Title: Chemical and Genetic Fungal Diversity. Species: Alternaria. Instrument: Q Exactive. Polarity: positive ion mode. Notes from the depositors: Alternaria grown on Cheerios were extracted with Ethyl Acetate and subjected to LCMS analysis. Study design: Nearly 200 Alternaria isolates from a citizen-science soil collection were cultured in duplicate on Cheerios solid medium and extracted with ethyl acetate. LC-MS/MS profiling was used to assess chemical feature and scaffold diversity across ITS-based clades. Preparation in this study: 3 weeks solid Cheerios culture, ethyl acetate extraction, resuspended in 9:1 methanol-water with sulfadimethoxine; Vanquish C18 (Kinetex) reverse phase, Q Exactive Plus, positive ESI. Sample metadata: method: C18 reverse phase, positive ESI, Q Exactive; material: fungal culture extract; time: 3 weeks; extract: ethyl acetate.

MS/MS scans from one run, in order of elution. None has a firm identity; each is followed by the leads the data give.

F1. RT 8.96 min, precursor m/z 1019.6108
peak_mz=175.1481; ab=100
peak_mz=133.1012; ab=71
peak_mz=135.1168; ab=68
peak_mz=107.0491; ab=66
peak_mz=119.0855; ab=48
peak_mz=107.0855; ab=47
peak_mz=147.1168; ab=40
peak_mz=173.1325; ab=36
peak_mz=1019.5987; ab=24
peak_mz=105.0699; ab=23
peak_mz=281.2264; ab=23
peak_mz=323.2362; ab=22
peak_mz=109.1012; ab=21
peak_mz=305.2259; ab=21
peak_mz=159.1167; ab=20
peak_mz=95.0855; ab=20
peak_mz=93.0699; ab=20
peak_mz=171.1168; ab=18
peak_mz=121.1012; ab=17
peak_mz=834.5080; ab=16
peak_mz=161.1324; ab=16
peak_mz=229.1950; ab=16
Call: Fragments with one fitting formula: 173.1325 C13H17+, 171.1168 C13H15+, 161.1324 C12H17+, 159.1167 C12H15+, 119.0855 C9H11+, 109.1012 C8H13+, 107.0855 C8H11+, 107.0491 C7H7O+, 105.0699 C8H9+, 95.0855 C7H11+, 93.0699 C7H9+. Formula: undetermined. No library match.

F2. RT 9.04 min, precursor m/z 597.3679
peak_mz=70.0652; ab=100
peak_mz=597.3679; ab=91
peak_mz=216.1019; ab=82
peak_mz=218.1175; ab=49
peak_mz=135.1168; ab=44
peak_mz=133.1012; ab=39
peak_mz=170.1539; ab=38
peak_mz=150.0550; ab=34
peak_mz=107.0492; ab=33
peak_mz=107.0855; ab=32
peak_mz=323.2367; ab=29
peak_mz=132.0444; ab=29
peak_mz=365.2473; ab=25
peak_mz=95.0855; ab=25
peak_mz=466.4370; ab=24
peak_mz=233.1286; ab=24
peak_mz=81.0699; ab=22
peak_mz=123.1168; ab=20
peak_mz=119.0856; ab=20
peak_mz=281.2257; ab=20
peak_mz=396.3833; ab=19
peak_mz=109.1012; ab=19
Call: Fragments with one fitting formula: 170.1539 C10H20NO+, 123.1168 C9H15+, 119.0856 C9H11+, 109.1012 C8H13+, 107.0855 C8H11+, 107.0492 C7H7O+, 95.0855 C7H11+, 81.0699 C6H9+, 70.0652 C4H8N+. Often a marker: 70.0652 (proline immonium); isomers are possible. Formula candidates: C38H49N2O4+ (92% of fragment height). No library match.

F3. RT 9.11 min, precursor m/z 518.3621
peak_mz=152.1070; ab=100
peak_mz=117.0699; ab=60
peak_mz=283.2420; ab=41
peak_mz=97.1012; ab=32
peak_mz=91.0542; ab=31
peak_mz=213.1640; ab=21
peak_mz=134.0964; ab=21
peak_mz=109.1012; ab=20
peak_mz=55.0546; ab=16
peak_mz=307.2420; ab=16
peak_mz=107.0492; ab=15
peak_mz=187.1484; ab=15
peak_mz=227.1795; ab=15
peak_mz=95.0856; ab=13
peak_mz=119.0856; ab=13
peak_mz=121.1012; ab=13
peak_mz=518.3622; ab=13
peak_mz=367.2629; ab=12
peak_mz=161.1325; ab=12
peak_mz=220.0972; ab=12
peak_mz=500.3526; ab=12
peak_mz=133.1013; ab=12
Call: Precursor loses H2O to 500.3526. Formula candidates: C34H48NO3+ (100% of fragment height); C26H52N3O5S+ (100% of fragment height). If C34H48NO3+: peaks explained: 500.3526 C34H46NO2+, 367.2629 C25H35O2+, 307.2420 C23H31+, 283.2420 C21H31+, 227.1795 C17H23+, 220.0972 C12H14NO3+, 213.1640 C16H21+, 187.1484 C14H19+, 161.1325 C12H17+, 152.1070 C9H14NO+, 134.0964 C9H12N+, 119.0856 C9H11+, 117.0699 C9H9+, 109.1012 C8H13+, 107.0492 C7H7O+, 97.1012 C7H13+, 95.0856 C7H11+, 91.0542 C7H7+, 55.0546 C4H7+. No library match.

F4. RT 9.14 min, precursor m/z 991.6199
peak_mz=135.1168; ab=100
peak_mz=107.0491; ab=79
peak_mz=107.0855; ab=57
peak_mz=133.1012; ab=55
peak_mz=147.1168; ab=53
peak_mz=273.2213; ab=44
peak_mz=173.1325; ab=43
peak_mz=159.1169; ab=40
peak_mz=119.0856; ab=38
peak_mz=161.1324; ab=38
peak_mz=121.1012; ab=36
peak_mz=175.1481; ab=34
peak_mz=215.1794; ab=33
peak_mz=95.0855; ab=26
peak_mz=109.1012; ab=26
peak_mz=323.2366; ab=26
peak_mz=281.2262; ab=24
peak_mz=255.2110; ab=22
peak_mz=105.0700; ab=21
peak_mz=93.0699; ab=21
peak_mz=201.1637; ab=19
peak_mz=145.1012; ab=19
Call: Fragments with one fitting formula: 173.1325 C13H17+, 161.1324 C12H17+, 159.1169 C12H15+, 145.1012 C11H13+, 119.0856 C9H11+, 109.1012 C8H13+, 107.0855 C8H11+, 107.0491 C7H7O+, 105.0700 C8H9+, 95.0855 C7H11+, 93.0699 C7H9+. Formula: undetermined. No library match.

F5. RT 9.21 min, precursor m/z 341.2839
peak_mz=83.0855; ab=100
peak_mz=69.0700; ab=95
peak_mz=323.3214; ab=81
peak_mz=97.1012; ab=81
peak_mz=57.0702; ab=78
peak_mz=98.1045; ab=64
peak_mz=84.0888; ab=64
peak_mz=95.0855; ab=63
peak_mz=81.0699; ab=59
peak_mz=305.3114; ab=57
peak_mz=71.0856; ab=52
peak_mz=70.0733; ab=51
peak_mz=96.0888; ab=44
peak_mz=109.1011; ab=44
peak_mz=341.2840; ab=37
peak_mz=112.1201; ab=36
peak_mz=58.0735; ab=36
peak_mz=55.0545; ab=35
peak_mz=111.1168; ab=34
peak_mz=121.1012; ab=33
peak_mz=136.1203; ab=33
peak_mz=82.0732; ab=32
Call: Tentative composition C24H37O+. (p = 0.57).
Annotated peaks: 55.0545 C4H7+; 57.0702 C4H9+; 69.0700 C5H9+; 71.0856 C5H11+; 81.0699 C6H9+; 83.0855 C6H11+; 95.0855 C7H11+; 97.1012 C7H13+; 109.1011 C8H13+; 111.1168 C8H15+; 341.2840 C24H37O+ (precursor)

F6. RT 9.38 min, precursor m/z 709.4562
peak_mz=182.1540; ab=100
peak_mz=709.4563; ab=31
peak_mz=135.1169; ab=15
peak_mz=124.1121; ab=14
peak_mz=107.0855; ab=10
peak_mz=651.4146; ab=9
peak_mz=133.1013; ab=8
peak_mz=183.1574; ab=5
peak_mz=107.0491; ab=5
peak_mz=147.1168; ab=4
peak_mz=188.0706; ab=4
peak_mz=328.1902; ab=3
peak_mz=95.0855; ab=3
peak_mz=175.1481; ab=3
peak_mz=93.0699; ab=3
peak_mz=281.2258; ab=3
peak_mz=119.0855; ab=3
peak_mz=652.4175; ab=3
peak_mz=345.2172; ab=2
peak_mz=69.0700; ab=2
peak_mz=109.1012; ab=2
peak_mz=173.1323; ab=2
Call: Fragments with one fitting formula: 124.1121 C8H14N+, 107.0855 C8H11+. Formula candidates: C45H61N2O5+ (92% of fragment height). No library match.

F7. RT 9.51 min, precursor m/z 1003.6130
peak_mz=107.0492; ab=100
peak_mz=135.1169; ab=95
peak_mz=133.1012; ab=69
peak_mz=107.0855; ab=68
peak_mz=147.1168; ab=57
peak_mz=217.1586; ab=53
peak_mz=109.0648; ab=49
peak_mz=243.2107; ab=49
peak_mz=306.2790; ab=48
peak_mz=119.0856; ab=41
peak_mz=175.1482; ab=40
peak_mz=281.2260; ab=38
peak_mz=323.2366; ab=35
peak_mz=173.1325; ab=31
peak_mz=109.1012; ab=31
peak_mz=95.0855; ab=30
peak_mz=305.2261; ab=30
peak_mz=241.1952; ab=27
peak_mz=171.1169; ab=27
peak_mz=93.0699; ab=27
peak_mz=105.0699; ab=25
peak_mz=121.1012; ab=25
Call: Fragments with one fitting formula: 173.1325 C13H17+, 171.1169 C13H15+, 119.0856 C9H11+, 109.1012 C8H13+, 109.0648 C7H9O+, 107.0855 C8H11+, 107.0492 C7H7O+, 105.0699 C8H9+, 95.0855 C7H11+, 93.0699 C7H9+. Formula: undetermined. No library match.

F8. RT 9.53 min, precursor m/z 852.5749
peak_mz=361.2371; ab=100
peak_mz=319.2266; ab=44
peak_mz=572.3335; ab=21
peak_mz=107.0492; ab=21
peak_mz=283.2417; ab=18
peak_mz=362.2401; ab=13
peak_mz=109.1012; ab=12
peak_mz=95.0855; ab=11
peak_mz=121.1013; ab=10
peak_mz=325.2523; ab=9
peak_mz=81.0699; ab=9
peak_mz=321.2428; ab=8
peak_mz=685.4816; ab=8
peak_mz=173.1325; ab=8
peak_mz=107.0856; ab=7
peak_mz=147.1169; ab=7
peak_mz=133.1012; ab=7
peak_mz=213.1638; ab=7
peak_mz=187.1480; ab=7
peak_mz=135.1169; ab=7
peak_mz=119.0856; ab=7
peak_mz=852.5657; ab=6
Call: Fragments with one fitting formula: 173.1325 C13H17+, 119.0856 C9H11+, 109.1012 C8H13+, 107.0856 C8H11+, 107.0492 C7H7O+, 95.0855 C7H11+, 81.0699 C6H9+. Formula: undetermined. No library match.

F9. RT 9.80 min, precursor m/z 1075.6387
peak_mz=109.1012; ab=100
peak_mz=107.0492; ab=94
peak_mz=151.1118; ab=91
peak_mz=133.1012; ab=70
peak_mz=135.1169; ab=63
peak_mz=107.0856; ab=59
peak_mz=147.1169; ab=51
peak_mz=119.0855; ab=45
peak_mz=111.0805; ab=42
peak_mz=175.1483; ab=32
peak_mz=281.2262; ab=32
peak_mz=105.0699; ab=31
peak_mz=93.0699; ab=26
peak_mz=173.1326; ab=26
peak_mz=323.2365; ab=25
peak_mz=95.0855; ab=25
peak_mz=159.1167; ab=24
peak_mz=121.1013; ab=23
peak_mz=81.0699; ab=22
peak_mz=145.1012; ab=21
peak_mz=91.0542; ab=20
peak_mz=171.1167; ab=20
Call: Fragments with one fitting formula: 173.1326 C13H17+, 171.1167 C13H15+, 159.1167 C12H15+, 151.1118 C10H15O+, 145.1012 C11H13+, 119.0855 C9H11+, 111.0805 C7H11O+, 109.1012 C8H13+, 107.0856 C8H11+, 107.0492 C7H7O+, 105.0699 C8H9+, 95.0855 C7H11+, 93.0699 C7H9+, 91.0542 C7H7+, 81.0699 C6H9+. Often a marker: 91.0542 (benzyl or tropylium); isomers are possible. Formula: undetermined. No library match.

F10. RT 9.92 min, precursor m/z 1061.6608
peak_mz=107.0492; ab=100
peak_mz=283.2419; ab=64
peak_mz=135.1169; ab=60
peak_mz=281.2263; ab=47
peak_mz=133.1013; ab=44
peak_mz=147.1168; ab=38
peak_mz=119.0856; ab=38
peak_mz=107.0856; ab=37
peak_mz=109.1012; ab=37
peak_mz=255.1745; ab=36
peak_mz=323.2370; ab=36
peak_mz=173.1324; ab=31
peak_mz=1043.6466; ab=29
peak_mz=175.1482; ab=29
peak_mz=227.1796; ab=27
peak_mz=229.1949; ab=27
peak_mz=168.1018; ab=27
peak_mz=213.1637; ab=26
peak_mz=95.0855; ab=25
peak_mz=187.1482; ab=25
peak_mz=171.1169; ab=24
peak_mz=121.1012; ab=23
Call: Fragments with one fitting formula: 173.1324 C13H17+, 171.1169 C13H15+, 119.0856 C9H11+, 109.1012 C8H13+, 107.0856 C8H11+, 107.0492 C7H7O+, 95.0855 C7H11+. Formula: undetermined. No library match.

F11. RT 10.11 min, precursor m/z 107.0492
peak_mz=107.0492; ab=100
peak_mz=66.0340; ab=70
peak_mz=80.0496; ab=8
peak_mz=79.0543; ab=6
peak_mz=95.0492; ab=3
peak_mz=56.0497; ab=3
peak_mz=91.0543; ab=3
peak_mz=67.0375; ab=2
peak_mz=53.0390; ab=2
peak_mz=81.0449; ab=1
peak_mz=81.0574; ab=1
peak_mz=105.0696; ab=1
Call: Tentative composition C7H7O+. Possibly formed in the source.

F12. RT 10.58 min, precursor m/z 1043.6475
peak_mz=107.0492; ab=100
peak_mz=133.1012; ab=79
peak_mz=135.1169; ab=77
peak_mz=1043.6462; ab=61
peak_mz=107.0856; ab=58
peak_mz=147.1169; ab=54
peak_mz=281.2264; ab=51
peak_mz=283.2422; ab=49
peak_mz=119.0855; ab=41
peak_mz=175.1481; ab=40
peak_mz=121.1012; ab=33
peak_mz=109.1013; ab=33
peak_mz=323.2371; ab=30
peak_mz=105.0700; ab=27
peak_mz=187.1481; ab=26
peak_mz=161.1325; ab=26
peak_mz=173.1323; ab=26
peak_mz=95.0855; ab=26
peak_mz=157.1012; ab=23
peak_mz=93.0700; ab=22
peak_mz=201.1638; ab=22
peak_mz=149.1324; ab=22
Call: Fragments with one fitting formula: 173.1323 C13H17+, 161.1325 C12H17+, 157.1012 C12H13+, 149.1324 C11H17+, 119.0855 C9H11+, 109.1013 C8H13+, 107.0856 C8H11+, 107.0492 C7H7O+, 105.0700 C8H9+, 95.0855 C7H11+, 93.0700 C7H9+. Formula: undetermined. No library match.

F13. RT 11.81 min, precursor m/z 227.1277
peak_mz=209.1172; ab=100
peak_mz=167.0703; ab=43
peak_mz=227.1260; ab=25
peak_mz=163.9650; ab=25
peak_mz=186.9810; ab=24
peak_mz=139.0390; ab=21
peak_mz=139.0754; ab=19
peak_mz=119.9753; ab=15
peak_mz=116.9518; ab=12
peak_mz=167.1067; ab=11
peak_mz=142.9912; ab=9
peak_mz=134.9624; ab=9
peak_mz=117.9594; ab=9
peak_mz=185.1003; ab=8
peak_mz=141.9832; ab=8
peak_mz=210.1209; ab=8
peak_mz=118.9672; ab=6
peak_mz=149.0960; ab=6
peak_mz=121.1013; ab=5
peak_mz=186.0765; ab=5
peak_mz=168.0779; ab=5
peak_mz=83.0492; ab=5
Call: C12H19O4+; most likely C12H18O4 as [M+H]+. No structure assigned. (p = 0.89).
Annotated peaks: 83.0492 C5H7O+; 139.0390 C7H7O3+; 139.0754 C8H11O2+; 149.0960 C10H13O+; 167.0703 C9H11O3+; 167.1067 C10H15O2+; 209.1172 C12H17O3+; 227.1260 C12H19O4+ (precursor)
